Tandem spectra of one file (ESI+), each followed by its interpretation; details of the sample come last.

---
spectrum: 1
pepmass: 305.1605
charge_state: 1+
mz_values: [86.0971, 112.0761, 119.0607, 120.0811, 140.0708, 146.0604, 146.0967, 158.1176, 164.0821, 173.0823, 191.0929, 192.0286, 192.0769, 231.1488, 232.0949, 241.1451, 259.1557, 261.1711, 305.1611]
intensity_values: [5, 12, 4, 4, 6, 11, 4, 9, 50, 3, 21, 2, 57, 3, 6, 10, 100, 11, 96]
label: ["C5H12N+", "C6H10NO+", null, null, "C7H10NO2+", "C9H8NO+", null, "C8H16NO2+", "C8H10N3O+", null, "C9H11N4O+", null, "C9H10N3O2+", null, null, "C14H17N4+", "C14H19N4O+", "C14H21N4O+", "C15H21N4O3+ precursor"]
Ion formula probably C15H21N4O3+. Confidence 0.51. It comes off at 4.5 min.

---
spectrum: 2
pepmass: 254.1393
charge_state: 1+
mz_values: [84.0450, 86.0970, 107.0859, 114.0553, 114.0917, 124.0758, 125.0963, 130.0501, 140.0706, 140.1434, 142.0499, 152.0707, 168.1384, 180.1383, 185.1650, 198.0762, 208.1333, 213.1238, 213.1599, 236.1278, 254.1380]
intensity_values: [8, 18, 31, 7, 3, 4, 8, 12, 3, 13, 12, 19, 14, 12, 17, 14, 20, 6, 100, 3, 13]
Losses from the precursor: CH2O2 to 208.1333, C4H8 to 198.0762, C2H2O3 to 180.1383, C3H2O3 to 168.1384. Low-mass fragments fit 152.0707 C8H10NO2+, 142.0499 C6H8NO3+, 140.1434 C9H18N+, 130.0501 C5H8NO3+, 125.0963 C8H13O+, 114.0553 C5H8NO2+, 107.0859 C8H11+, 86.0970 C5H12N+, 84.0450 C4H6NO+. Often a marker: 86.0970 (leucine or isoleucine immonium); isomers are possible. It comes off at 4.5 min.

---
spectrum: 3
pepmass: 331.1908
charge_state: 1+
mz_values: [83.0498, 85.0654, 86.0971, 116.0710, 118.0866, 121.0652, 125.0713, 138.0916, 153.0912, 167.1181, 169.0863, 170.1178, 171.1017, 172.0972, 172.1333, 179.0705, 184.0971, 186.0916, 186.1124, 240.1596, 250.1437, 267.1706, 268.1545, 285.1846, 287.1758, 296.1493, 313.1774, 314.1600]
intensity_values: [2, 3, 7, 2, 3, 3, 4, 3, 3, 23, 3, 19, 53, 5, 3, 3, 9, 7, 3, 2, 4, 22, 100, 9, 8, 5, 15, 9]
Low-mass fragments fit 171.1017 C9H15O3+, 170.1178 C9H16NO2+, 167.1181 C9H15N2O+, 86.0971 C5H12N+. It comes off at 4.5 min.

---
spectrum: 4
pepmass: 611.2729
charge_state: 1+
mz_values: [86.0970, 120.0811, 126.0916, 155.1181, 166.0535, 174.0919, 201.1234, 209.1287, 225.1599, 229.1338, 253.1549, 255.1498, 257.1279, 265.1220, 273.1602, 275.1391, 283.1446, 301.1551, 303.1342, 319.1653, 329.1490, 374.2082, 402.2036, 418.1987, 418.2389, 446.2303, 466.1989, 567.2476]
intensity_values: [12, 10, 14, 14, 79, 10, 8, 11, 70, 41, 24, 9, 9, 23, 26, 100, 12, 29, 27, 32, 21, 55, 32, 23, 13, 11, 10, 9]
Low-mass fragments fit 155.1181 C8H15N2O+, 126.0916 C7H12NO+, 120.0811 C8H10N+, 86.0970 C5H12N+. It comes off at 4.5 min.

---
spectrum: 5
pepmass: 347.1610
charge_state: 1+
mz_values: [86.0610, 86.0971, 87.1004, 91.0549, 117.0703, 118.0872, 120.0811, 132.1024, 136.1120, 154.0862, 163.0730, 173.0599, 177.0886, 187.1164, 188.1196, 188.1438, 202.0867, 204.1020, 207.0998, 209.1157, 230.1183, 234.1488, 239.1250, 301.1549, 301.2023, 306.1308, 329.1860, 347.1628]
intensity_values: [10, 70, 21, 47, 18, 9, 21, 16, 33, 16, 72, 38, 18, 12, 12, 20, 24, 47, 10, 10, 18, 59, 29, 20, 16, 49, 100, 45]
label: ["C4H8NO+", "C5H12N+", null, "C7H7+", "C9H9+", "C5H12NO2+", "C8H10N+", "C6H14NO2+", "C9H14N+", "C8H12NO2+", null, "C11H9O2+", null, null, "C13H16O+•", "C13H18N+", "C12H12NO2+", "C12H14NO2+", null, null, "C14H16NO2+", "C14H20NO2+", null, "C17H21N2O3+", null, null, null, "C18H23N2O5+ precursor"]
Ion formula probably C18H23N2O5+. A better scan would help confirm this. Confidence 0.76. It comes off at 4.5 min.

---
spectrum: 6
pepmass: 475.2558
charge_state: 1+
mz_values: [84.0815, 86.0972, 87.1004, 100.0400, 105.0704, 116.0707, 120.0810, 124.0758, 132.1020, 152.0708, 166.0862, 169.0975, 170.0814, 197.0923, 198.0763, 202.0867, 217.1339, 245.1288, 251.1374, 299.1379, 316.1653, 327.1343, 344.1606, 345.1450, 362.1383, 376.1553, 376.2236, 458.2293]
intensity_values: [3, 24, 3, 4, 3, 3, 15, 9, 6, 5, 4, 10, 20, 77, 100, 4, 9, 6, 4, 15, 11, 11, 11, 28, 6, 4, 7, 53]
label: [null, "C5H12N+", null, "C4H6NO2+", null, null, "C8H10N+", "C7H10NO+", "C6H14NO2+", "C8H10NO2+", null, "C8H13N2O2+", "C8H12NO3+", "C9H13N2O3+", "C9H12NO4+", null, "C13H17N2O+", "C14H17N2O2+", null, "C14H21NO6+•", "C17H22N3O3+", "C18H19N2O4+", "C18H22N3O4+", "C18H21N2O5+", null, null, "C20H30N3O4+", "C24H32N3O6+"]
Ion formula probably C24H35N4O6+. Another ion of the same compound would help confirm this. Confidence 0.63. It comes off at 4.5 min.

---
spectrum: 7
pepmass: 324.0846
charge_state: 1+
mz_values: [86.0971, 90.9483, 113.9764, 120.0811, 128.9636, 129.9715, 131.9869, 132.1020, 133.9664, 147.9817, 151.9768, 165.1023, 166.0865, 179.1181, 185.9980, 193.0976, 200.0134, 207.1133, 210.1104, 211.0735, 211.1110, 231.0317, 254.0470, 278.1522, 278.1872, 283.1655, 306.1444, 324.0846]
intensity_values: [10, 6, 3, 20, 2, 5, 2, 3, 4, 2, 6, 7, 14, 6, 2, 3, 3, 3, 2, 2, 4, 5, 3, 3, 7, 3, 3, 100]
Composition C16H15NNaO5+; not identified further. Another ion of the same compound would help confirm this. It comes off at 4.5 min.

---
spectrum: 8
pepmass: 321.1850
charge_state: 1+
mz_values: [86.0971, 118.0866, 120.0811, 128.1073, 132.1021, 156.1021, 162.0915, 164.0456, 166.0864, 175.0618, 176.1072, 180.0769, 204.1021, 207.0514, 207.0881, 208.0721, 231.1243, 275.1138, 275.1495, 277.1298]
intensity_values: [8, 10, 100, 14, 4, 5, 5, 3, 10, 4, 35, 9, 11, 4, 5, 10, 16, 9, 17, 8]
Low-mass fragments fit 128.1073 C7H14NO+, 120.0811 C8H10N+, 118.0866 C5H12NO2+, 86.0971 C5H12N+. Often a marker: 120.0811 (phenylalanine immonium); isomers are possible. It comes off at 4.5 min.

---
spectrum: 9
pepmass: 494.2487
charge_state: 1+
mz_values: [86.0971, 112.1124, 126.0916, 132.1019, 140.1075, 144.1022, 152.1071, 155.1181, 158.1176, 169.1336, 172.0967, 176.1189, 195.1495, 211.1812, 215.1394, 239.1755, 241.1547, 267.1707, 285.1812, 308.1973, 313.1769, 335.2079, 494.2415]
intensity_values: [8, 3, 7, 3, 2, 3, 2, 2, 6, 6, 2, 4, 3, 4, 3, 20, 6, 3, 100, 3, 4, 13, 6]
Low-mass fragments fit 158.1176 C8H16NO2+, 126.0916 C7H12NO+, 86.0971 C5H12N+. It comes off at 4.5 min.

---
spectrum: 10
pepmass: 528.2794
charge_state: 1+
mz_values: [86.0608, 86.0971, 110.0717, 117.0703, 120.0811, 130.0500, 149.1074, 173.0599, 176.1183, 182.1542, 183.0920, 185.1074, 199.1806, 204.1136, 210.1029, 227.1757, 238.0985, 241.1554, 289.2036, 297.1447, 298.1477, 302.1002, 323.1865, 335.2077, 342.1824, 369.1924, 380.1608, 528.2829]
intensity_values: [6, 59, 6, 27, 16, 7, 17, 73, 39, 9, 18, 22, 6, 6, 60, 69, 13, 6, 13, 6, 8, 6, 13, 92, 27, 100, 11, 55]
label: ["C4H8NO+", "C5H12N+", "C5H8N3+", "C9H9+", "C8H10N+", "C5H8NO3+", "C9H13N2+", "C11H9O2+", "C10H14N3+", "C11H20NO+", "C12H11N2+", "C12H13N2+", "C11H23N2O+", "C11H14N3O+", "C13H12N3+", "C12H23N2O2+", "C14H12N3O+", "C12H21N2O3+", "C16H25N4O+", "C14H21N2O5+", null, null, null, "C17H27N4O3+", "C19H24N3O3+", "C20H25N4O3+", "C21H22N3O4+", "C27H38N5O6+ precursor"]
C27H38N5O6+; most likely C27H37N5O6 as [M+H]+. No structure assigned. A better scan would help confirm this. Confidence 0.74. It comes off at 4.5 min.

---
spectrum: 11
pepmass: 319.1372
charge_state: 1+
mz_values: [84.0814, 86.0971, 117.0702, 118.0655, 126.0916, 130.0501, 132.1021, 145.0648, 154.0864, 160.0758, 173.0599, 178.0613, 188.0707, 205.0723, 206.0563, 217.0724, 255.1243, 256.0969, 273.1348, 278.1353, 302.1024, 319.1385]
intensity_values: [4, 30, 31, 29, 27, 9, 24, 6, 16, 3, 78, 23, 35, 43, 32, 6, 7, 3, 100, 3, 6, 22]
Low-mass fragments fit 154.0864 C8H12NO2+, 132.1021 C6H14NO2+, 130.0501 C5H8NO3+, 126.0916 C7H12NO+, 118.0655 C8H8N+, 117.0702 C9H9+, 86.0971 C5H12N+. Often a marker: 86.0971 (leucine or isoleucine immonium); isomers are possible. It comes off at 4.5 min.

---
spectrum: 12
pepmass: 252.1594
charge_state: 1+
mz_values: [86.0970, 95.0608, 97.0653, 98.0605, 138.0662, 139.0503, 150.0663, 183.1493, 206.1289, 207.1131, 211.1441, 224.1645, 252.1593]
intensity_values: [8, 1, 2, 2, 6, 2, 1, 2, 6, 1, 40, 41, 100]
Losses from the precursor: CO to 224.1645. Low-mass fragments fit 86.0970 C5H12N+. Often a marker: 86.0970 (leucine or isoleucine immonium); isomers are possible. It comes off at 4.6 min.

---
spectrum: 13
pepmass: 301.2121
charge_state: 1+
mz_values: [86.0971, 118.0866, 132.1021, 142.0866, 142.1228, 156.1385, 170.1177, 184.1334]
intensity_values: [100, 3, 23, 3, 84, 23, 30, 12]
label: ["C5H12N+", null, "C6H14NO2+", null, "C8H16NO+", "C9H18NO+", "C9H16NO2+", "C10H18NO2+"]
[M+H]+ of C15H28N2O4; a weak lead is CCCC(=O)NC(C(=O)NC(C(=O)O)C(C)C)C(C)CC or something close to it. Likely class: Carboxylic acids and derivatives. Confidence 0.51. It comes off at 4.6 min.
Structure candidates for C15H28N2O4 [M+H]+, most likely first: CCCC(=O)NC(C(=O)NC(C(=O)O)C(C)C)C(C)CC 0.19; CCCC(=O)NC(C(=O)NC(C(=O)O)C(C)CC)C(C)C 0.04; something else 0.77

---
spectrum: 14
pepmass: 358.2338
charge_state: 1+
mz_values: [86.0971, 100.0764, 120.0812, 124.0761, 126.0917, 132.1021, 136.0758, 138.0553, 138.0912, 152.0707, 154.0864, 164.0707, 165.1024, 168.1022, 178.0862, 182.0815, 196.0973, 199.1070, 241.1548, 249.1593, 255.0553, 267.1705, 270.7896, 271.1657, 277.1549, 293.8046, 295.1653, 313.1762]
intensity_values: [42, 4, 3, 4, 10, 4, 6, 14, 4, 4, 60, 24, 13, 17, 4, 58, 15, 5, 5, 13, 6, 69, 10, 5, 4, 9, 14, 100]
label: ["C5H12N+", null, null, null, "C7H12NO+", null, "C8H10NO+", "C7H8NO2+", "C8H12NO+", "C8H10NO2+", "C8H12NO2+", "C9H10NO2+", "C9H13N2O+", "C9H14NO2+", null, "C9H12NO3+", "C10H14NO3+", null, "C12H21N2O3+", "C14H21N2O2+", null, "C14H23N2O3+", null, "C13H23N2O4+", "C15H21N2O3+", null, "C15H23N2O4+", "C15H25N2O5+"]
Ion formula probably C17H32N3O5+. A better scan would help confirm this. Confidence 0.68. It comes off at 4.6 min.

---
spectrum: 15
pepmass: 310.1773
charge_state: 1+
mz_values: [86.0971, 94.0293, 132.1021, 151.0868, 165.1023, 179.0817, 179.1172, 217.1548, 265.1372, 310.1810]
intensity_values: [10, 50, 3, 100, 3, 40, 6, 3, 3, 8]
Low-mass fragments fit 151.0868 C8H11N2O+, 94.0293 C5H4NO+, 86.0971 C5H12N+. Tentative formulas, best first: C15H24N3O4+ (81% of fragment height). It comes off at 4.6 min.

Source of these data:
Acquired on: Q Exactive
Extract: PPL SPE, acidified to pH 2
Method: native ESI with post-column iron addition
Run type: medium control
Medium: iron-supplemented medium
Project: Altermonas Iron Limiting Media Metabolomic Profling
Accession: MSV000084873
